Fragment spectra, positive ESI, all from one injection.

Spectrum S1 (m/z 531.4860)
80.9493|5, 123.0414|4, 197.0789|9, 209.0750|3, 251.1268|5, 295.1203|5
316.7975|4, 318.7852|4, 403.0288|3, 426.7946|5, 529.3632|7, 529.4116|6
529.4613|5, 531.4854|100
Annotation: Ion formula C32H64N2NaO2+; adduct and structure open. Another ion of the same compound would help confirm this. It comes off at 11.2 min.

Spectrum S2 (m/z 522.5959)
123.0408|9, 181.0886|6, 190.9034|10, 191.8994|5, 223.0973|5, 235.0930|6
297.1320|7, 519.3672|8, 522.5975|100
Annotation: Tentative composition C36H76N+. This scan alone may not settle the call. It comes off at 10.9 min.

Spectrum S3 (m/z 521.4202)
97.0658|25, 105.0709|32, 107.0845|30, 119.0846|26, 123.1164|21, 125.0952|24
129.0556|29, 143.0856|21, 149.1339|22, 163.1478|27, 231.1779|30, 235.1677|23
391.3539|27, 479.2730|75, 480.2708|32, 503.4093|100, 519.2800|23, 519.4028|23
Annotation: Tentative composition C32H57O5+. It comes off at 9.4 min.

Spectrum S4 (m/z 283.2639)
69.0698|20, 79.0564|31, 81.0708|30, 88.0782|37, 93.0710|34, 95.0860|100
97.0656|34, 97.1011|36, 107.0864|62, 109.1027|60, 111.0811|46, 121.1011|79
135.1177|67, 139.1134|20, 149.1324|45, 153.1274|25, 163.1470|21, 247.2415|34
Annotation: C18H35O2+; most likely C18H34O2 as [M+H]+. No structure assigned. (p = 0.83). It comes off at 9.1 min.
Peaks: m/z 69.0698 C5H9+; m/z 81.0708 C6H9+; m/z 93.0710 C7H9+; m/z 95.0860 C7H11+; m/z 97.0656 C6H9O+; m/z 97.1011 C7H13+; m/z 107.0864 C8H11+; m/z 111.0811 C7H11O+; m/z 121.1011 C9H13+; m/z 135.1177 C10H15+; m/z 149.1324 C11H17+; m/z 153.1274 C10H17O+; m/z 247.2415 C18H31+ (loss of 2 H2O)

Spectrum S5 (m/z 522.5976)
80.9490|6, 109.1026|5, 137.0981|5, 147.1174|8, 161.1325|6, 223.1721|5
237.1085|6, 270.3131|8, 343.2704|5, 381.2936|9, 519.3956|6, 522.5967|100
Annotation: Tentative composition C36H76N+. It comes off at 9.1 min.

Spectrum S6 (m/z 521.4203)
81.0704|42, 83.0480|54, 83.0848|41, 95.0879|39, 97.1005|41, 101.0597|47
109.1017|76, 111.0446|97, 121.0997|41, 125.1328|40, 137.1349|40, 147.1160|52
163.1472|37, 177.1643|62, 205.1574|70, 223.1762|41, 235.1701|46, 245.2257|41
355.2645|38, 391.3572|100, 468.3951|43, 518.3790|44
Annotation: Ion formula C32H57O5+; adduct and structure open. It comes off at 9.0 min.

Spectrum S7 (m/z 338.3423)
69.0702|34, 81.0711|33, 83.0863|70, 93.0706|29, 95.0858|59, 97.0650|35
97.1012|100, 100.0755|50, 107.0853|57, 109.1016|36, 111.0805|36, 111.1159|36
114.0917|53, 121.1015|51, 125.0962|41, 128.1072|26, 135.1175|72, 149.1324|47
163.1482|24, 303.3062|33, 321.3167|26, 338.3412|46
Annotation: C22H44NO+; most likely C22H43NO as [M+H]+. No structure assigned. (p = 0.96). It comes off at 9.8 min.
Peaks: m/z 69.0702 C5H9+; m/z 83.0863 C6H11+; m/z 93.0706 C7H9+; m/z 95.0858 C7H11+; m/z 97.0650 C6H9O+; m/z 97.1012 C7H13+; m/z 100.0755 C5H10NO+; m/z 107.0853 C8H11+; m/z 109.1016 C8H13+; m/z 111.0805 C7H11O+; m/z 114.0917 C6H12NO+; m/z 121.1015 C9H13+; m/z 125.0962 C8H13O+; m/z 128.1072 C7H14NO+; m/z 135.1175 C10H15+; m/z 149.1324 C11H17+; m/z 163.1482 C12H19+; m/z 303.3062 C22H39+ (loss of H2O + NH3); m/z 321.3167 C22H41O+ (loss of NH3); m/z 338.3412 precursor

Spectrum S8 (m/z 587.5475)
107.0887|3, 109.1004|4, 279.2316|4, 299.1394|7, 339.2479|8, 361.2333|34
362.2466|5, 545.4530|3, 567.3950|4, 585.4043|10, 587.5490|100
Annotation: Tentative composition C36H72N2NaO2+. Another ion of the same compound would help confirm this. It comes off at 9.1 min.

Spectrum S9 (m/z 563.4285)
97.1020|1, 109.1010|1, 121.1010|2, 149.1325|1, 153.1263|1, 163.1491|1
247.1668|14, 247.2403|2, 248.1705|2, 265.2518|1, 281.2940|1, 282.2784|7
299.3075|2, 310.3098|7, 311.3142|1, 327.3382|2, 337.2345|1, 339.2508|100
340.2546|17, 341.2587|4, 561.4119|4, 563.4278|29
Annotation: Tentative composition C32H60NaO6+. (p = 0.59). It comes off at 9.1 min.
Peaks: m/z 247.1668 C14H24NaO2+; m/z 339.2508 C18H36NaO4+; m/z 563.4278 precursor

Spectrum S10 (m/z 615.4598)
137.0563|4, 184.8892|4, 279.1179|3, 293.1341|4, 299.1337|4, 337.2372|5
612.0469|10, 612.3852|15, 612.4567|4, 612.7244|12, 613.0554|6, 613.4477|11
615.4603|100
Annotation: Tentative composition C36H64NaO6+. This scan alone may not settle the call. It comes off at 9.3 min.

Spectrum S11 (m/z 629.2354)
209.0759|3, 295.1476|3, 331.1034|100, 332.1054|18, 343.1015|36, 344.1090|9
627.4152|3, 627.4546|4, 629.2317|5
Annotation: Ranked ion formulas (unconfirmed): C31H37N2O12+ 0.09. It comes off at 9.5 min.

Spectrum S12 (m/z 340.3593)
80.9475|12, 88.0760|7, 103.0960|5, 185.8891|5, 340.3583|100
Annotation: Tentative composition C22H46NO+. This scan alone may not settle the call. It comes off at 10.3 min.

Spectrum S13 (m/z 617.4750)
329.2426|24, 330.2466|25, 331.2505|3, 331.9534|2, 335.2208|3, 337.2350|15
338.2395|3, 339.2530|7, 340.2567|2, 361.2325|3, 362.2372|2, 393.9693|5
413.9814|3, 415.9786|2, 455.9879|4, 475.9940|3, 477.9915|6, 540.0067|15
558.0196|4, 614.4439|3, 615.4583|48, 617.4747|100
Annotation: Tentative composition C36H66NaO6+. This scan alone may not settle the call. It comes off at 9.5 min.

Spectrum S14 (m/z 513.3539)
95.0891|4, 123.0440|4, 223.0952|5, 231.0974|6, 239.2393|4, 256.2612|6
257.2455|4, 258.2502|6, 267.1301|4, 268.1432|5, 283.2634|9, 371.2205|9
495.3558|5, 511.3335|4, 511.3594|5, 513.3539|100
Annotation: Tentative composition C30H50NaO5+. Another ion of the same compound would help confirm this. It comes off at 9.0 min.

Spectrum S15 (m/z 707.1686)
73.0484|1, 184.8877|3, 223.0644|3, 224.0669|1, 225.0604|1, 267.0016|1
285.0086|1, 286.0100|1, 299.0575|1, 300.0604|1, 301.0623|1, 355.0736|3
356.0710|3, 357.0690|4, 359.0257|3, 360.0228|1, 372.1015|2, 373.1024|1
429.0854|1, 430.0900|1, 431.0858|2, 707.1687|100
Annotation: Reads as siloxane background ion. This scan alone may not settle the call. (p = 0.93). It comes off at 10.1 min.

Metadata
Organism: Homo sapiens
Mass spectrometer: maXis
Preparation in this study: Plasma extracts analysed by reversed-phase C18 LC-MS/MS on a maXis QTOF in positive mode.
Material: blood plasma
Method: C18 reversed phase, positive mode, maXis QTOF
Data set: ONR - Human-Plasma - QTOF
